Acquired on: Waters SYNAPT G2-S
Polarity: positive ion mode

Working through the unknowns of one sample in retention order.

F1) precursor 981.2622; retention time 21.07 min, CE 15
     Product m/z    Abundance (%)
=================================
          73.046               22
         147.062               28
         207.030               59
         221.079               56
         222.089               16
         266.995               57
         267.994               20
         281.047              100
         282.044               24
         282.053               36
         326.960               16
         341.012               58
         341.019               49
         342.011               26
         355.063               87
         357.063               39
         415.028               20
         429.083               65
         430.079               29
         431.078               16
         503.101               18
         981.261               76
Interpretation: Reads as siloxane background ion. A better scan would help confirm this.

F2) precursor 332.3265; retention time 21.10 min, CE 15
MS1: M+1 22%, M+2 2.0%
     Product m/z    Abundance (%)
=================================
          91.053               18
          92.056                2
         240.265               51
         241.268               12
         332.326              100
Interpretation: [M]+ of C23H42N: Benzyl-dimethyl-tetradecylammonium, CCCCCCCCCCCCCC[N+](C)(C)Cc1ccccc1, or an isomer much like it. Likely class: Benzene and substituted derivatives. A better scan would help confirm this.
Peak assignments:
- 91.053 C7H7+
- 240.265 C16H34N+ (loss of C7H8)
Possible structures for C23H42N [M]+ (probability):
- Benzyl-dimethyl-tetradecylammonium, CCCCCCCCCCCCCC[N+](C)(C)Cc1ccccc1: 0.90
- something else: 0.10

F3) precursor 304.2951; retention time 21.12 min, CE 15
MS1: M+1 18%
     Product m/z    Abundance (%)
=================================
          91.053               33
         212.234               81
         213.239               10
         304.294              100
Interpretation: Formula candidates: C16H38N3O2+ 0.36. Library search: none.

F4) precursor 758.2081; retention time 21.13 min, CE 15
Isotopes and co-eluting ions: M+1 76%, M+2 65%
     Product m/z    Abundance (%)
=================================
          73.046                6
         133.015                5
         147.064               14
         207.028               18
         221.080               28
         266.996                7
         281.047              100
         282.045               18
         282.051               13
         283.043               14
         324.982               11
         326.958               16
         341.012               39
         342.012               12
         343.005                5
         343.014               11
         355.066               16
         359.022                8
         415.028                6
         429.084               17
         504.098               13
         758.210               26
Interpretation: Formula candidates: C39H36NO15+ 0.13; C32H40NO20+ 0.12. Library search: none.

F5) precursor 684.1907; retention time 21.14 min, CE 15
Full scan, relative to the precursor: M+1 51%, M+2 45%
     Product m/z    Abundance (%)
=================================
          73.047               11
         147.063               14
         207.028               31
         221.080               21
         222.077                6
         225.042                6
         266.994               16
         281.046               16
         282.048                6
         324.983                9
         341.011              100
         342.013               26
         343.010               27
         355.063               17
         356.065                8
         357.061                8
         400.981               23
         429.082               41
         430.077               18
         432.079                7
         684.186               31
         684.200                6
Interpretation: Reads as siloxane background ion. A better scan would help confirm this.

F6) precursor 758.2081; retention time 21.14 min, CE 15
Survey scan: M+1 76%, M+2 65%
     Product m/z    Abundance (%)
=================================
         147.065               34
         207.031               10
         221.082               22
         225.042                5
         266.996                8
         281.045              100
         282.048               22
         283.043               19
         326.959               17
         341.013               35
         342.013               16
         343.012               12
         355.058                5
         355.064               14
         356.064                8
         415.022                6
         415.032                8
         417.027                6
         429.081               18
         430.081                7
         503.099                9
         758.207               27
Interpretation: Formula candidates: C32H40NO20+ 0.13; C39H36NO15+ 0.12. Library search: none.

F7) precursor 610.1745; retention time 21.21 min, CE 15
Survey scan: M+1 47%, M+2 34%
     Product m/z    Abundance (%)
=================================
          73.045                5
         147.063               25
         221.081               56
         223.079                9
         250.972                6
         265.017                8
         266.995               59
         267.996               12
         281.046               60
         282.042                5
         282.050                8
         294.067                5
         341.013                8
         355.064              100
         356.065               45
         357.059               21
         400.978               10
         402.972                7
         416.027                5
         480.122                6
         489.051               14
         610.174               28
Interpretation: Reads as siloxane background ion. A better scan would help confirm this.

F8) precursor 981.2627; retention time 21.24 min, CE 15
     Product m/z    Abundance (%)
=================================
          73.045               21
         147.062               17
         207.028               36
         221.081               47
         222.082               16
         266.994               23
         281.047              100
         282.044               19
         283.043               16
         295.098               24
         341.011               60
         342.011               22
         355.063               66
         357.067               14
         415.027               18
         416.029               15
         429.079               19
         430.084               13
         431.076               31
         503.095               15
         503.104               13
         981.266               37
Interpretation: Reads as siloxane background ion. A better scan would help confirm this.

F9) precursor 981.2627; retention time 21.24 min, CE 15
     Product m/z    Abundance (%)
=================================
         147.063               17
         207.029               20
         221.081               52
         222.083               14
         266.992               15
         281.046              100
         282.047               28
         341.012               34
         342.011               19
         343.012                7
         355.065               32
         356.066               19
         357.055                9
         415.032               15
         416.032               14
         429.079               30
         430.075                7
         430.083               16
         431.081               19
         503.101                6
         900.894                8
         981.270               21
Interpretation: Reads as siloxane background ion. A better scan would help confirm this.

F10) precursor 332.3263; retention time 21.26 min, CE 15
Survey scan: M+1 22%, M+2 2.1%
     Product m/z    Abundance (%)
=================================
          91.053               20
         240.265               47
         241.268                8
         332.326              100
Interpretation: Likely Benzyl-dimethyl-tetradecylammonium, CCCCCCCCCCCCCC[N+](C)(C)Cc1ccccc1 or a close isomer (C23H42N, [M]+). Likely class: Benzene and substituted derivatives. A better scan would help confirm this.
Peak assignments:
- 91.053 C7H7+
- 240.265 C16H34N+ (loss of C7H8)
Possible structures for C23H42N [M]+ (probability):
- Benzyl-dimethyl-tetradecylammonium, CCCCCCCCCCCCCC[N+](C)(C)Cc1ccccc1: 0.89
- something else: 0.11

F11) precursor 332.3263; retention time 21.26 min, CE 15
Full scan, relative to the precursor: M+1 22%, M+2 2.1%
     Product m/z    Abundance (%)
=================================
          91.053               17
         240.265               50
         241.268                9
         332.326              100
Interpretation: Composition C23H42N+; not identified further. A better scan would help confirm this.

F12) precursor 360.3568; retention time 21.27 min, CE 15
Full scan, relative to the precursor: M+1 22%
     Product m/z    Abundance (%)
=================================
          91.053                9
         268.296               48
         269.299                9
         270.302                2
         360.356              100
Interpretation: Likely Cetalkonium, CCCCCCCCCCCCCCCC[N+](C)(C)Cc1ccccc1 or a close isomer (C25H46N, [M]+). Likely class: Benzene and substituted derivatives.
Peak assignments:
- 91.053 C7H7+
- 268.296 C18H38N+ (loss of C7H8)
Possible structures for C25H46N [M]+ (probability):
- Cetalkonium, CCCCCCCCCCCCCCCC[N+](C)(C)Cc1ccccc1: 0.79
- something else: 0.21

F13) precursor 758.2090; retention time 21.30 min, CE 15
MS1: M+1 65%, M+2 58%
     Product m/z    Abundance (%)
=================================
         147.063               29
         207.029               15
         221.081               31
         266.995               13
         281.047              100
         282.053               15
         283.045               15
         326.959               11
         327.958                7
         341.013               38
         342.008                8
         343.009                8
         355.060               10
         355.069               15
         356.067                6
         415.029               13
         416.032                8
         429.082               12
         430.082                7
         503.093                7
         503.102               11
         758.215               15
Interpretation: Reads as siloxane background ion.

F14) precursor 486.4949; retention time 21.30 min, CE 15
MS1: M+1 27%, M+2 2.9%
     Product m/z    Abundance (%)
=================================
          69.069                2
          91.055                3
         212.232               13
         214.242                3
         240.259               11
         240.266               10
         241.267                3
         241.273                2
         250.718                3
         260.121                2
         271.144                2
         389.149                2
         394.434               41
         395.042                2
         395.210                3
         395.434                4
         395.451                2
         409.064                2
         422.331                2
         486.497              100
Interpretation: Losses from the precursor: C3H9NO2 to 395.434. No formula scored well. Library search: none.

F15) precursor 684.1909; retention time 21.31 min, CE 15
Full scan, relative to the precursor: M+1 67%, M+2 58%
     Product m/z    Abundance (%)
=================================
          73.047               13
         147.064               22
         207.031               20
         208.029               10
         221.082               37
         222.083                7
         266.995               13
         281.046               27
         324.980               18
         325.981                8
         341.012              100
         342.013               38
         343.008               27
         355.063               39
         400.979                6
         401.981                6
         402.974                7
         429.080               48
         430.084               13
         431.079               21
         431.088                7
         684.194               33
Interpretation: Reads as siloxane background ion. A better scan would help confirm this.

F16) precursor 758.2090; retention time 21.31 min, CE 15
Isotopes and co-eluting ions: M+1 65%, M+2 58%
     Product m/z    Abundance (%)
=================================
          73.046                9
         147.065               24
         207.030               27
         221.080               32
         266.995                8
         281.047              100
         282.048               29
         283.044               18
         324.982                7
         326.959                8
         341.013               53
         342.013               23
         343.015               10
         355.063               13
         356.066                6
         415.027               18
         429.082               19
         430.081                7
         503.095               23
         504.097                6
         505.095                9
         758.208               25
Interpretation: Reads as siloxane background ion.

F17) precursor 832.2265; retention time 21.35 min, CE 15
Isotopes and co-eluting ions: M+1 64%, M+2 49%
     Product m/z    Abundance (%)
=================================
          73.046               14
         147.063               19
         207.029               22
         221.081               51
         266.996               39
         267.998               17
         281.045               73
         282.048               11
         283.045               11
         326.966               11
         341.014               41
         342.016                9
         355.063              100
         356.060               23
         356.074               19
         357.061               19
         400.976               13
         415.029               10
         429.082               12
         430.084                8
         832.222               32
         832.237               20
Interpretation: Reads as siloxane background ion.

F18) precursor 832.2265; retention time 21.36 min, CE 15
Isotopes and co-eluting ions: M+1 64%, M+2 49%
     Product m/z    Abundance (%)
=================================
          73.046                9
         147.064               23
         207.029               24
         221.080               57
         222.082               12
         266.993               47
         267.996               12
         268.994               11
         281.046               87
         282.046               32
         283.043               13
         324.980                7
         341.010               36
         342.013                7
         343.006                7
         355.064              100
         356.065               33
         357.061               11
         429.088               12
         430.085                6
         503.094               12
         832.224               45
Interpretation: Reads as siloxane background ion.

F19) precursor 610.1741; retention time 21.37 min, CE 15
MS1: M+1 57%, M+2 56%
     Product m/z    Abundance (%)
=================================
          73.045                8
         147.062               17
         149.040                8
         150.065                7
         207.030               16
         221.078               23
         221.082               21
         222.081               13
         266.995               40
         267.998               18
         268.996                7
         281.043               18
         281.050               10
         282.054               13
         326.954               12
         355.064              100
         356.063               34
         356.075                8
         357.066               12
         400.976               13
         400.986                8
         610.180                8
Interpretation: Reads as siloxane background ion. A better scan would help confirm this.

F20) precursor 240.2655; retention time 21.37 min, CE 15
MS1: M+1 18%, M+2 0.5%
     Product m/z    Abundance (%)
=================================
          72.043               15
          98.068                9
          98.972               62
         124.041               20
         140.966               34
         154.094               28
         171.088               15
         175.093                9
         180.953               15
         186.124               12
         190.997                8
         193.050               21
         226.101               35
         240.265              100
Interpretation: Composition C16H34N+; not identified further. May be an in-source fragment. Some main peaks are unassigned, so the spectrum may be mixed.

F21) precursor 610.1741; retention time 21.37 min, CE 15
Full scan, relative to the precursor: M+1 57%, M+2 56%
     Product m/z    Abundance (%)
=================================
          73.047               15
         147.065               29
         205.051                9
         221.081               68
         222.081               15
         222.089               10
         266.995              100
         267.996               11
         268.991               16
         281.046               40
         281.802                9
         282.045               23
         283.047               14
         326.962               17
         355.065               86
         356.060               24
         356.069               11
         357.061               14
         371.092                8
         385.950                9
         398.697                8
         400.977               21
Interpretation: Reads as siloxane background ion. A better scan would help confirm this.

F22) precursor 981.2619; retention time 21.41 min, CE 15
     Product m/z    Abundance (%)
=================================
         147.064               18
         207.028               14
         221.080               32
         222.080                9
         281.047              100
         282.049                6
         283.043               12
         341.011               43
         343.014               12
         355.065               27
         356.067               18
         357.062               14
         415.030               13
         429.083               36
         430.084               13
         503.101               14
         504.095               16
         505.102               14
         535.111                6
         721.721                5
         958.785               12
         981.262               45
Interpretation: Reads as siloxane background ion. A better scan would help confirm this.
